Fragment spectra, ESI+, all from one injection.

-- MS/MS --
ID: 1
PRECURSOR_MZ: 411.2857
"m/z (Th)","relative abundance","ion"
"70.0660","587","C4H8N+"
"72.0816","557","C4H10N+"
"81.0707","98","C6H9+"
"84.0815","1000","C5H10N+"
"85.0655","117","C5H9O+"
"85.0848","261",""
"86.0971","138","C5H12N+"
"95.0498","256","C6H7O+"
"101.1080","119","C5H13N2+"
"114.0668","130",""
"116.0711","152","C5H10NO2+"
"128.0710","143","C6H10NO2+"
"236.0381","137",""
"237.0413","182",""
"286.1805","91",""
"340.2280","338","C22H30NO2+ (H9NO3 lost)"
"348.1097","256",""
"357.2544","249","C22H33N2O2+ (3 H2O lost)"
"358.2378","142","C22H32NO3+ (2 H2O + NH3 lost)"
"375.2653","337","C22H35N2O3+ (2 H2O lost)"
"393.1301","150",""
"393.2763","257","C22H37N2O4+ (H2O lost)"
Call: The ion is C22H39N2O5+. This scan alone may not settle the call. Confidence 0.94. Retention time: 9.4 min.

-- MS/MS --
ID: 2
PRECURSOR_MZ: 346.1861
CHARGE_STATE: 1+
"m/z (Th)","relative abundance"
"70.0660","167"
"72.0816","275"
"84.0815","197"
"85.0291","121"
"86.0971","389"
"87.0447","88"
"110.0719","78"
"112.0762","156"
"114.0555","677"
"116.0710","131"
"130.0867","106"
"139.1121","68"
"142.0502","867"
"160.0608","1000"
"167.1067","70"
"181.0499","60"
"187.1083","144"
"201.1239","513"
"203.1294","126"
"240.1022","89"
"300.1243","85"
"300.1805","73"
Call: By mass alone: 142.0502 C6H8NO3+, 116.0710 C5H10NO2+, 114.0555 C5H8NO2+, 112.0762 C6H10NO+, 87.0447 C4H7O2+, 86.0971 C5H12N+, 85.0291 C4H5O2+, 84.0815 C5H10N+, 72.0816 C4H10N+, 70.0660 C4H8N+. Retention time: 9.6 min.

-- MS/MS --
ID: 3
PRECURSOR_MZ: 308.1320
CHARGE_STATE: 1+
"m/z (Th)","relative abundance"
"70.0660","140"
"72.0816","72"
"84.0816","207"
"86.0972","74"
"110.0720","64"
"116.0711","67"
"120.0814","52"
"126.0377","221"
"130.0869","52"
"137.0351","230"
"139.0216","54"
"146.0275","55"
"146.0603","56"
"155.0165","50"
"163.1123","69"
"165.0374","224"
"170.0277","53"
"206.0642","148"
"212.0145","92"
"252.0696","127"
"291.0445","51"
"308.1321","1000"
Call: Losses from the precursor: C4H8 to 252.0696. By mass alone: 130.0869 C6H12NO2+, 120.0814 C8H10N+, 116.0711 C5H10NO2+, 86.0972 C5H12N+, 84.0816 C5H10N+, 72.0816 C4H10N+, 70.0660 C4H8N+. Retention time: 9.5 min.

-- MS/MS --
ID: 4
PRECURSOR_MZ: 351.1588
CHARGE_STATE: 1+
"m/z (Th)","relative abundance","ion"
"70.0660","394","C4H8N+"
"72.0816","134","C4H10N+"
"84.0451","70","C4H6NO+"
"84.0815","427","C5H10N+"
"86.0971","236","C5H12N+"
"110.0719","213",""
"116.0711","233","C5H10NO2+"
"120.0813","161","C8H10N+"
"128.0710","93","C6H10NO2+"
"130.0867","117","C6H12NO2+"
"133.0322","91","C5H9O2S+"
"156.0769","80",""
"191.0491","166",""
"192.1386","408","C12H18NO+"
"221.0956","117","C8H17N2O3S+"
"248.1399","1000",""
"287.1425","142","C13H23N2O3S+ (CH2O2 + H2O lost)"
"291.1347","103",""
"305.1970","96",""
"315.1374","155","C14H23N2O4S+ (2 H2O lost)"
"333.1482","70","C14H25N2O5S+ (H2O lost)"
"351.1563","83","C14H27N2O6S+ (precursor)"
Call: Ion formula probably C14H27N2O6S+. Confidence 0.77. Retention time: 9.4 min.

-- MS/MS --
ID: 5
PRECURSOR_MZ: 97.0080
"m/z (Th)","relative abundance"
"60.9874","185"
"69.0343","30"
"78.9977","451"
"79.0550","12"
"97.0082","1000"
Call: Losses from the precursor: H2O to 78.9977, 2 H2O to 60.9874. Retention time: 9.4 min.

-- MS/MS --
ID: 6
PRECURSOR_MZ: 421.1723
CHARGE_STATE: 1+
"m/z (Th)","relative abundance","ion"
"70.0660","643","C4H8N+"
"72.0816","314","C4H10N+"
"84.0816","525","C5H10N+"
"86.0972","361","C5H12N+"
"110.0719","237","C5H8N3+"
"116.0712","361","C5H10NO2+"
"120.0813","190","C8H10N+"
"130.0656","303","C9H8N+"
"130.0867","195","C6H12NO2+"
"132.0813","441","C9H10N+"
"136.0761","132","C8H10NO+"
"143.0456","619","C5H7N2O3+"
"156.0770","136","C6H10N3O2+"
"158.0841","278","C10H10N2+•"
"159.0922","314","C10H11N2+"
"187.0872","382","C11H11N2O+"
"256.1117","345","C16H16O3+•"
"257.0941","129","C14H13N2O3+"
"274.1201","1000","C14H16N3O3+"
"284.1037","198","C15H14N3O3+"
"375.2394","199",""
"421.1722","185","C19H25N4O7+ (precursor)"
Call: [M+H]+ of C19H24N4O7; probably CC(O)C(NC(=O)C(Cc1c[nH]c2ccccc12)NC(=O)C(N)CC(=O)O)C(=O)O or a near isomer. Confidence 0.73. Retention time: 9.4 min.
Possible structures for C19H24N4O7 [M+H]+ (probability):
- 73% CC(O)C(NC(=O)C(Cc1c[nH]c2ccccc12)NC(=O)C(N)CC(=O)O)C(=O)O
- 27% not listed

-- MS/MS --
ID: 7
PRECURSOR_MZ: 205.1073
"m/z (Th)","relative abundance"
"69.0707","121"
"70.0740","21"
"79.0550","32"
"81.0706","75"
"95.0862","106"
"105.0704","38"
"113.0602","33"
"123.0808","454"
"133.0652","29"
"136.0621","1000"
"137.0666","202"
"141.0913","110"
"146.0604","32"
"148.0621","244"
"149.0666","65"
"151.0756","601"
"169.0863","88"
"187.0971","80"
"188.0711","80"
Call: Likely formula C9H16O5 ([M+H]+, ion C9H17O5+). Retention time: 9.5 min.

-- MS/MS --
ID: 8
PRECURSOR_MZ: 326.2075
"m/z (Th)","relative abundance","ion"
"70.0660","266","C4H8N+"
"84.0815","411","C5H10N+"
"86.0972","129","C5H12N+"
"89.0604","1000",""
"116.0711","115","C5H10NO2+"
"130.0867","146","C6H12NO2+"
"133.0863","524",""
"144.1022","71","C7H14NO2+"
"148.1124","392","C10H14N+"
"152.0710","233","C8H10NO2+"
"177.1125","76",""
"184.0974","83","C9H14NO3+"
"195.0654","125","C10H11O4+"
"208.0292","98",""
"209.0809","83","C11H13O4+"
"222.1607","146","C12H20N3O+"
"263.1761","950","C15H23N2O2+ (CH5NO2 lost)"
"282.1540","82",""
"285.1931","112",""
"298.2126","107","C15H28N3O3+ (CO lost)"
"308.1967","116","C16H26N3O3+ (H2O lost)"
"326.2072","755","C16H28N3O4+ (precursor)"
Call: Ion formula probably C16H28N3O4+. This scan alone may not settle the call. Confidence 0.67. Retention time: 9.4 min.
Possible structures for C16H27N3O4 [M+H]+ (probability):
- 10% Pro-Ile-Pro, CCC(C)C(NC(=O)C1CCCN1)C(=O)N1CCCC1C(=O)O
- 5% Ile-Pro-Pro, CCC(C)C(N)C(=O)N1CCCC1C(=O)N1CCCC1C(=O)O
- 85% not listed

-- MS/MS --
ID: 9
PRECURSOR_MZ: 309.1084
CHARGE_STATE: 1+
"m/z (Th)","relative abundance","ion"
"70.0660","22",""
"84.0815","38",""
"111.9856","30",""
"120.0448","168","C7H6NO+"
"121.0288","71","C7H5O2+"
"129.0121","32",""
"130.0502","23",""
"137.0348","565","C6H5N2O2+"
"162.0552","1000","C9H8NO2+"
"180.0659","35",""
"291.0440","88",""
Call: [M+H]+ of C14H16N2O6; best candidate, uncertain: 2-[(4-acetamidobenzoyl)amino]pentanedioic acid, CC(=O)Nc1ccc(C(=O)NC(CCC(=O)O)C(=O)O)cc1. Confidence 0.66. Retention time: 9.4 min.
Possible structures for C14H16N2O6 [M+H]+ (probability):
- 66% 2-[(4-acetamidobenzoyl)amino]pentanedioic acid, CC(=O)Nc1ccc(C(=O)NC(CCC(=O)O)C(=O)O)cc1
- 34% not listed

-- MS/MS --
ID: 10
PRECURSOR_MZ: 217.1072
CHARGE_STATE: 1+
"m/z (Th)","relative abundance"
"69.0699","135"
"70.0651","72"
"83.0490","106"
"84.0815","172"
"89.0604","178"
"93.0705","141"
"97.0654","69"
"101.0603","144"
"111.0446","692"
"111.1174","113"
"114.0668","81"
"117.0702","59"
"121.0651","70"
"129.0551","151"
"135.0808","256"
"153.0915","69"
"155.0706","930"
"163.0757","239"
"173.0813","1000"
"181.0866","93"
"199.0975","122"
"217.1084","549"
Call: Losses from the precursor: H2O to 199.0975, 3 H2O to 163.0757. By mass alone: 111.1174 C8H15+, 111.0446 C6H7O2+, 101.0603 C5H9O2+, 97.0654 C6H9O+, 93.0705 C7H9+, 89.0604 C4H9O2+, 84.0815 C5H10N+, 70.0651 C4H8N+, 69.0699 C5H9+. Retention time: 9.5 min.

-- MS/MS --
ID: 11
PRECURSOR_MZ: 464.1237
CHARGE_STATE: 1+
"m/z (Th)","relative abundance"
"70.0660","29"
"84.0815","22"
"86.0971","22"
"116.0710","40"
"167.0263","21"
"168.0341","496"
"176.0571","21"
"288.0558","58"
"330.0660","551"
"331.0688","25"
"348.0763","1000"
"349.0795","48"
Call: Not annotated. Retention time: 9.5 min.

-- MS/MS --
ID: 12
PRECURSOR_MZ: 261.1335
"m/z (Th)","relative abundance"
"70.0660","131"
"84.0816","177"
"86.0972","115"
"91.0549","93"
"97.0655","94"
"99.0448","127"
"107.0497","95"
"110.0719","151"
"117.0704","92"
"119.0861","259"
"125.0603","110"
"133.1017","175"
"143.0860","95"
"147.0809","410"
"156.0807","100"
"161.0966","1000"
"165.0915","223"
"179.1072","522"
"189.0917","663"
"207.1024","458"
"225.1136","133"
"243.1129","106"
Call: Losses from the precursor: 2 H2O to 225.1136, 3 H2O to 207.1024. By mass alone: 156.0807 C11H10N+, 125.0603 C7H9O2+, 99.0448 C5H7O2+, 97.0655 C6H9O+, 86.0972 C5H12N+, 84.0816 C5H10N+, 70.0660 C4H8N+. Retention time: 9.6 min.

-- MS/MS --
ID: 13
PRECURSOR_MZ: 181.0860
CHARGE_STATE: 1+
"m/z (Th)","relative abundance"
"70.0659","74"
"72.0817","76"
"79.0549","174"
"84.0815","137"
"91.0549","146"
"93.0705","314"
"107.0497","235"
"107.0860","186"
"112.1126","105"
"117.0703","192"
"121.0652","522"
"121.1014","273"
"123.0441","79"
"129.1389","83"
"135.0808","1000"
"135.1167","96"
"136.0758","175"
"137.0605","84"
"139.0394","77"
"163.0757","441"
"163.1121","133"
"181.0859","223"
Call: Losses from the precursor: H2O to 163.0757, CH2O2 to 135.0808, C2H4O2 to 121.0652, CH2O2 + H2O to 117.0703. By mass alone: 121.1014 C9H13+, 117.0703 C9H9+, 107.0860 C8H11+, 107.0497 C7H7O+, 93.0705 C7H9+, 91.0549 C7H7+, 79.0549 C6H7+, 72.0817 C4H10N+, 70.0659 C4H8N+. Retention time: 9.6 min.

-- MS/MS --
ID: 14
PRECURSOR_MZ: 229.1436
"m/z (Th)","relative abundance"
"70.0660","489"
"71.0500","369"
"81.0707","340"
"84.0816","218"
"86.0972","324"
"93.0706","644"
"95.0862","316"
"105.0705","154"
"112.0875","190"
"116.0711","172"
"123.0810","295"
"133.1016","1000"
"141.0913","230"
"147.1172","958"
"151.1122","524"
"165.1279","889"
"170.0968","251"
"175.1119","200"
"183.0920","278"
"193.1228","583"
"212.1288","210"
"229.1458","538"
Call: Losses from the precursor: 2 H2O to 193.1228, 3 H2O to 175.1119, CH2O2 + H2O to 165.1279. By mass alone: 170.0968 C12H12N+, 123.0810 C8H11O+, 95.0862 C7H11+, 93.0706 C7H9+, 86.0972 C5H12N+, 84.0816 C5H10N+, 81.0707 C6H9+, 71.0500 C4H7O+, 70.0660 C4H8N+. Retention time: 9.5 min.

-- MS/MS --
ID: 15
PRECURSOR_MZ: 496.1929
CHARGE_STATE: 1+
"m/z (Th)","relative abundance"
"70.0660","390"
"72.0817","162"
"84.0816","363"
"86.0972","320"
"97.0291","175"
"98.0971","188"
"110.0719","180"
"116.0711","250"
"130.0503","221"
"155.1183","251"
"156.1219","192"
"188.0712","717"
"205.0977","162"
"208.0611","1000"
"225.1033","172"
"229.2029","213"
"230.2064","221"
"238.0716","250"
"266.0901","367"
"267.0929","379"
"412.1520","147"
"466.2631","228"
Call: By mass alone: 130.0503 C5H8NO3+, 116.0711 C5H10NO2+, 98.0971 C6H12N+, 97.0291 C5H5O2+, 86.0972 C5H12N+, 84.0816 C5H10N+, 72.0817 C4H10N+, 70.0660 C4H8N+. Tentative formulas, best first: C22H30N3O10+, score 0.32. Retention time: 9.6 min.

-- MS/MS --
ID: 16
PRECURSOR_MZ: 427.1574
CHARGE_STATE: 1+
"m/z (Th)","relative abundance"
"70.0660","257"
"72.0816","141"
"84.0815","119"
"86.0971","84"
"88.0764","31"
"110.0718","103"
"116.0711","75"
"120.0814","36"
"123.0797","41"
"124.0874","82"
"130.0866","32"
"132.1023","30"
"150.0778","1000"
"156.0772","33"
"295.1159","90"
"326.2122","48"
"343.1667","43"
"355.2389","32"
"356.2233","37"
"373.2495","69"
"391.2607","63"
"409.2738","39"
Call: By mass alone: 124.0874 C6H10N3+, 116.0711 C5H10NO2+, 110.0718 C5H8N3+, 86.0971 C5H12N+, 84.0815 C5H10N+, 72.0816 C4H10N+, 70.0660 C4H8N+. Tentative formulas, best first: C16H23N6O8+, score 0.17. Retention time: 9.4 min.

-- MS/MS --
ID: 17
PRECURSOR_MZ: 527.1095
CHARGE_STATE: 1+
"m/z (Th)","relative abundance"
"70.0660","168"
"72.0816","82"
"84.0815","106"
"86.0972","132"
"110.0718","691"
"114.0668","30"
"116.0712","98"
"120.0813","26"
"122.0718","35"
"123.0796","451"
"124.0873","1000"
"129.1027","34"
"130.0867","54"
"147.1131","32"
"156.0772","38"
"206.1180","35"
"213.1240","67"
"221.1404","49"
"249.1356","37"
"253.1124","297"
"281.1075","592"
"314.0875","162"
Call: By mass alone: 124.0873 C6H10N3+, 116.0712 C5H10NO2+, 110.0718 C5H8N3+, 86.0972 C5H12N+, 84.0815 C5H10N+, 72.0816 C4H10N+, 70.0660 C4H8N+. Retention time: 9.4 min.

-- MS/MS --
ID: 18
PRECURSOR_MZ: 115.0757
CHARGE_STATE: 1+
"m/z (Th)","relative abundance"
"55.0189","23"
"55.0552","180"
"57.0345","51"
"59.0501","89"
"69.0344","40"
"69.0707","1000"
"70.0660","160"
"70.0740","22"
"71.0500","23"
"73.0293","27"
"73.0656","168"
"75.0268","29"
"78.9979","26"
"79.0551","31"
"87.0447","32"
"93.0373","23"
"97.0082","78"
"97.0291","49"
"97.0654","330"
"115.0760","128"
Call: Losses from the precursor: H2O to 97.0654, C2H2O to 73.0656, CH2O2 to 69.0707, C2H4O2 to 55.0552. By mass alone: 97.0654 C6H9O+, 73.0656 C4H9O+, 70.0660 C4H8N+, 69.0707 C5H9+, 59.0501 C3H7O+, 57.0345 C3H5O+, 55.0552 C4H7+. Retention time: 9.4 min.

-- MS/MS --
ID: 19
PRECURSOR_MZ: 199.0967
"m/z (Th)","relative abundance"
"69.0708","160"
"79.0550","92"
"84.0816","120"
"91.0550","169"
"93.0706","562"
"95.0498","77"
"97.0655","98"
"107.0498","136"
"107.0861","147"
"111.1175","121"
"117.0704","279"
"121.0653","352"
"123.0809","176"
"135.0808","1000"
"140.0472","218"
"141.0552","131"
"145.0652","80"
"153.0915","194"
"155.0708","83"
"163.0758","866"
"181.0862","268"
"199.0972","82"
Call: Losses from the precursor: H2O to 181.0862, 2 H2O to 163.0758, CH2O2 to 153.0915, CH2O2 + H2O to 135.0808. By mass alone: 121.0653 C8H9O+, 111.1175 C8H15+, 107.0861 C8H11+, 107.0498 C7H7O+, 97.0655 C6H9O+, 95.0498 C6H7O+, 93.0706 C7H9+, 91.0550 C7H7+, 79.0550 C6H7+, 69.0708 C5H9+. Retention time: 9.6 min.

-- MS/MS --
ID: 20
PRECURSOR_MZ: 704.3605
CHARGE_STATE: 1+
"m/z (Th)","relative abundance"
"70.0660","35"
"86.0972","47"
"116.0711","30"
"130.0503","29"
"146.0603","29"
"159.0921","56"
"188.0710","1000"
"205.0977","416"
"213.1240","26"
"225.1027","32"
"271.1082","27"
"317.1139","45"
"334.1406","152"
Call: By mass alone: 159.0921 C10H11N2+. Tentative formulas, best first: C32H54N3O14+, score 0.21. Retention time: 9.5 min.

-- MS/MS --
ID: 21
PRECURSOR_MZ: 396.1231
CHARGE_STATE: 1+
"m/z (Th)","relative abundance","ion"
"70.0660","214","C4H8N+"
"72.0817","95","C4H10N+"
"84.0452","41","C4H6NO+"
"84.0816","283","C5H10N+"
"86.0972","130","C5H12N+"
"110.0719","101","C5H8N3+"
"114.0667","61","C4H8N3O+"
"116.0712","128","C5H10NO2+"
"120.0813","47","C8H10N+"
"128.0711","36",""
"129.1029","34",""
"130.0868","77","C6H12NO2+"
"139.0505","39",""
"152.0570","37",""
"156.0773","54","C6H10N3O2+"
"175.1200","73",""
"194.1181","64","C11H16NO2+"
"222.1118","36",""
"268.0284","156","C11H10NO5S+"
"283.1082","61","C16H15N2O3+"
"333.0912","1000","C16H17N2O4S+ (CH5NO2 lost)"
"334.0941","33",""
Call: Ion formula probably C17H22N3O6S+. Confidence 0.76. Retention time: 9.5 min.

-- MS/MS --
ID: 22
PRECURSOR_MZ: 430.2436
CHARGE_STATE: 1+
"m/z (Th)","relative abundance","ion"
"70.0660","126","C4H8N+"
"72.0816","200","C4H10N+"
"81.0706","56","C6H9+"
"84.0815","104","C5H10N+ tetrahydropyridinium (piperidine type)"
"86.0972","59","C5H12N+"
"99.0446","23",""
"102.0919","48","C5H12NO+"
"110.0719","23",""
"114.0667","32",""
"115.0395","77","C5H7O3+ (*C(=O)CCC(=O)OC)"
"116.0711","42","C5H10NO2+"
"123.1173","269","C9H15+"
"130.0866","33",""
"136.0623","33",""
"159.0656","152","C7H11O4+ (*CCOC(=O)CCC(=O)OC)"
"176.0922","50","C7H14NO4+"
"216.1234","1000","C10H18NO4+"
"242.1390","44","C12H20NO4+"
"251.1393","31",""
"340.2283","21",""
"370.0508","31",""
"430.2494","46","C21H36NO8+ (precursor)"
Call: [M+H]+ of C21H35NO8, probably COC(=O)CCC(=O)OCCN1C(C)(C)CC(OC(=O)CCC(=O)OC)CC1(C)C. Confidence 0.74. Retention time: 9.5 min.
Possible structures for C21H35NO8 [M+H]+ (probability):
- 74% COC(=O)CCC(=O)OCCN1C(C)(C)CC(OC(=O)CCC(=O)OC)CC1(C)C
- 26% not listed

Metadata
Sample origin: Mus musculus
Instrument: Q-Exactive
Study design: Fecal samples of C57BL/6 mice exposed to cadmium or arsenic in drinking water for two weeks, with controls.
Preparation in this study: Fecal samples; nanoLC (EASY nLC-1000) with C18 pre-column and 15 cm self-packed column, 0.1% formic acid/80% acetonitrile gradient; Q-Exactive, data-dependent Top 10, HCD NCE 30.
Strain: C57BL/6
Material: feces
Medium: drinking water
Method: nanoLC Q-Exactive positive DDA
Time: 2 weeks exposure
Data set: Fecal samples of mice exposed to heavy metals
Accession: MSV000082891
